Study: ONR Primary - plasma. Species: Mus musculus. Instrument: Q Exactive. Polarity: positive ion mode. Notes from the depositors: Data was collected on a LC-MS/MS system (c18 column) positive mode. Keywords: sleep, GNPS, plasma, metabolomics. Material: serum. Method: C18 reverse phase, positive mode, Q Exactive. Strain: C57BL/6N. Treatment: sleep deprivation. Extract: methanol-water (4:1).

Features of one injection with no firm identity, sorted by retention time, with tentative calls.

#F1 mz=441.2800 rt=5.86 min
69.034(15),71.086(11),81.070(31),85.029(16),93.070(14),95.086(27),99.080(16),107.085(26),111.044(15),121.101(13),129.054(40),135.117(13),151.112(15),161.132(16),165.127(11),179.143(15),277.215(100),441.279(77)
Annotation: Small ions: 161.132 C12H17+, 151.112 C10H15O+, 135.117 C10H15+, 129.054 C6H9O3+, 121.101 C9H13+, 111.044 C6H7O2+, 107.085 C8H11+, 99.080 C6H11O+, 95.086 C7H11+, 93.070 C7H9+, 85.029 C4H5O2+, 81.070 C6H9+, 71.086 C5H11+, 69.034 C4H5O+. Formula candidates: C19H41N2O9+ (score 0.13, explains 100%).

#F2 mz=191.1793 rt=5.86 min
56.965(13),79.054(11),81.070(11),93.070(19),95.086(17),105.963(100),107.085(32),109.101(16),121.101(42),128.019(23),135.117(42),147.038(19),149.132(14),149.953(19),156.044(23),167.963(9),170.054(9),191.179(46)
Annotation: Composition C14H23+; not identified further. Estimated probability 1.00.
Peak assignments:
79.054: C6H7+
81.070: C6H9+
93.070: C7H9+ (C7H14 lost)
95.086: C7H11+ (C7H12 lost)
107.085: C8H11+ (C6H12 lost)
109.101: C8H13+ (C6H10 lost)
121.101: C9H13+ (C5H10 lost)
135.117: C10H15+ (C4H8 lost)
149.132: C11H17+ (C3H6 lost)
191.179: C14H23+ (precursor)

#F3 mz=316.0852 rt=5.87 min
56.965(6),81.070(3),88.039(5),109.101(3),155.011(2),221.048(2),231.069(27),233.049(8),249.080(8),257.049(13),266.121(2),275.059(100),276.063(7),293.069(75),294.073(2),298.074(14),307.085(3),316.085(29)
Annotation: Neutral losses: H2O to 298.074. Small ions: 88.039 C3H6NO2+.

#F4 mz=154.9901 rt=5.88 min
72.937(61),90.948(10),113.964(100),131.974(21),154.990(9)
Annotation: Likely inorganic or metal-containing ion. Estimated probability 0.80.

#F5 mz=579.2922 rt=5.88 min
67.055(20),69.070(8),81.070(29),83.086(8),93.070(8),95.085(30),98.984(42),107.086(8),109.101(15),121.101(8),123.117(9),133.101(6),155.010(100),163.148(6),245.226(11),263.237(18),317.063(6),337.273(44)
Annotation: Ion formula probably C27H48O11P+. Class: Glycerophospholipids. Estimated probability 0.81.
Peak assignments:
67.055: C5H7+
69.070: C5H9+
81.070: C6H9+
83.086: C6H11+
93.070: C7H9+
95.085: C7H11+
98.984: H4O4P+
107.086: C8H11+
109.101: C8H13+
121.101: C9H13+
123.117: C9H15+
133.101: C10H13+
155.010: C3H8O5P+
163.148: C12H19+
245.226: C18H29+
263.237: C18H31O+
317.063: C9H18O10P+
337.273: C21H37O3+

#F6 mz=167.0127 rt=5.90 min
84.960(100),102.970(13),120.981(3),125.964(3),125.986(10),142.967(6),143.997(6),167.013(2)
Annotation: Likely inorganic or metal-containing ion. Estimated probability 0.80.

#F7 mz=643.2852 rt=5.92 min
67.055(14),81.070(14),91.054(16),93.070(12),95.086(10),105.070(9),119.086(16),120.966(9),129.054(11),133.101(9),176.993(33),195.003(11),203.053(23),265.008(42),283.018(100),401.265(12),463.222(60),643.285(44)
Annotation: Tentatively the lipid LPI 20:4 (C29H49O12P, [M+Na]+). Estimated probability 0.50.
Peak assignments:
67.055: C5H7+
81.070: C6H9+
91.054: C7H7+
93.070: C7H9+
95.086: C7H11+
105.070: C8H9+
119.086: C9H11+
129.054: C6H9O3+
133.101: C10H13+
176.993: C3H7NaO5P+
195.003: C3H9NaO6P+
203.053: C6H12NaO6+
265.008: C6H11NaO8P+
283.018: C6H13NaO9P+
463.222: C23H37NaO6P+
643.285: C29H49NaO12P+ (precursor)

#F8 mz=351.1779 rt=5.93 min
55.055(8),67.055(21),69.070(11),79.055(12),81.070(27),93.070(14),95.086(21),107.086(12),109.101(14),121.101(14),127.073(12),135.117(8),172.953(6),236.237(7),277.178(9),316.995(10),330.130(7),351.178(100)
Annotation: Likely formula C17H28O6 ([M+Na]+, ion C17H28NaO6+). Estimated probability 0.82.
Peak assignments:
55.055: C4H7+
67.055: C5H7+
69.070: C5H9+
79.055: C6H7+
81.070: C6H9+
93.070: C7H9+
95.086: C7H11+
107.086: C8H11+
109.101: C8H13+
121.101: C9H13+
127.073: C5H12NaO2+
135.117: C10H15+
277.178: C15H26NaO3+ (C2H2O3 lost)
351.178: C17H28NaO6+ (precursor)
Chance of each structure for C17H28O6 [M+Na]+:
CCCCCCCCCCC(C(=O)O)C1(C(=O)O)CCC(=O)O1 41%
something else 59%

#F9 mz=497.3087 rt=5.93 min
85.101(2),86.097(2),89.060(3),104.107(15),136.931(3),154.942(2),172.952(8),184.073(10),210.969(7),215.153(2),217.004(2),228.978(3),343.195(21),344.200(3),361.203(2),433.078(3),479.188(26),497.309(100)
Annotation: Small ions: 104.107 C5H14NO+, 89.060 C4H9O2+, 86.097 C5H12N+, 85.101 C6H13+. Possible markers: 104.107 (choline).

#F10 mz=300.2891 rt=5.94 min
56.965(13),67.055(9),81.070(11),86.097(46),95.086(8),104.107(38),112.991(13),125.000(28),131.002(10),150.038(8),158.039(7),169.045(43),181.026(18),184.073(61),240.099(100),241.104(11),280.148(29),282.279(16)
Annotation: Neutral losses: H2O to 282.279. Small ions: 104.107 C5H14NO+, 95.086 C7H11+, 86.097 C5H12N+, 81.070 C6H9+, 67.055 C5H7+. Possible markers: 104.107 (choline).

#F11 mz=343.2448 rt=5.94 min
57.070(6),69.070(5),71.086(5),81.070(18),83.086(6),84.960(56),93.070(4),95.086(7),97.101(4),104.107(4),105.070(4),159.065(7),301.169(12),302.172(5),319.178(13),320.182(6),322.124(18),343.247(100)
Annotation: Ion formula probably C17H36NaO5+. Another ion of the same compound would help confirm this.

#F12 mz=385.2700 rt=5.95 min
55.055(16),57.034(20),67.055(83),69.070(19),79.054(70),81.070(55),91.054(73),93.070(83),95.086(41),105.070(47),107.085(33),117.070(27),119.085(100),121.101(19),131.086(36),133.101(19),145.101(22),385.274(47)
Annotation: Ion formula probably C18H42O6P+. Possibly formed in the source. Estimated probability 0.83.
Peak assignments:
55.055: C4H7+
57.034: C3H5O+
67.055: C5H7+
69.070: C5H9+
79.054: C6H7+
81.070: C6H9+
91.054: C7H7+
93.070: C7H9+
95.086: C7H11+
105.070: C8H9+
107.085: C8H11+
117.070: C9H9+
119.085: C9H11+
121.101: C9H13+
131.086: C10H11+
133.101: C10H13+
145.101: C11H13+
385.274: C18H42O6P+ (precursor)

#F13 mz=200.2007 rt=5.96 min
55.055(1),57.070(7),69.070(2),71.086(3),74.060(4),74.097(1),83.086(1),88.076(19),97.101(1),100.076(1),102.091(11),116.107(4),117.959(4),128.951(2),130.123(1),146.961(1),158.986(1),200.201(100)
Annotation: Likely Dodecanamide, CCCCCCCCCCCC(N)=O or a close isomer (C12H25NO, [M+H]+). Class: Fatty Acyls. Estimated probability 0.75.
Peak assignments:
55.055: C4H7+
57.070: C4H9+
69.070: C5H9+
71.086: C5H11+
74.060: C3H8NO+
74.097: C4H12N+
83.086: C6H11+
88.076: C4H10NO+
97.101: C7H13+
100.076: C5H10NO+
102.091: C5H12NO+ (C7H14 lost)
116.107: C6H14NO+ (C6H12 lost)
130.123: C7H16NO+ (C5H10 lost)
200.201: C12H26NO+ (precursor)
Chance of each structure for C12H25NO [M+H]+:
Dodecanamide, CCCCCCCCCCCC(N)=O 75%
something else 25%

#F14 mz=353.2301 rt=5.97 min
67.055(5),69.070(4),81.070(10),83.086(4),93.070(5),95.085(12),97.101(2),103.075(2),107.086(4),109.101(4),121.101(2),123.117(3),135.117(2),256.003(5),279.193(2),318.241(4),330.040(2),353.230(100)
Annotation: Small ions: 135.117 C10H15+, 123.117 C9H15+, 121.101 C9H13+, 109.101 C8H13+, 107.086 C8H11+, 103.075 C5H11O2+, 97.101 C7H13+, 95.085 C7H11+, 93.070 C7H9+, 83.086 C6H11+, 81.070 C6H9+, 69.070 C5H9+, 67.055 C5H7+.

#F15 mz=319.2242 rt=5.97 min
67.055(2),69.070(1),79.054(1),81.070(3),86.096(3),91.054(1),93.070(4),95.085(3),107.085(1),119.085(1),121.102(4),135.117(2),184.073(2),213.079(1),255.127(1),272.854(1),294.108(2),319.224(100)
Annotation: Small ions: 135.117 C10H15+, 121.102 C9H13+, 119.085 C9H11+, 107.085 C8H11+, 95.085 C7H11+, 93.070 C7H9+, 91.054 C7H7+, 86.096 C5H12N+, 81.070 C6H9+, 79.054 C6H7+, 69.070 C5H9+, 67.055 C5H7+. Possible markers: 91.054 (benzyl or tropylium).
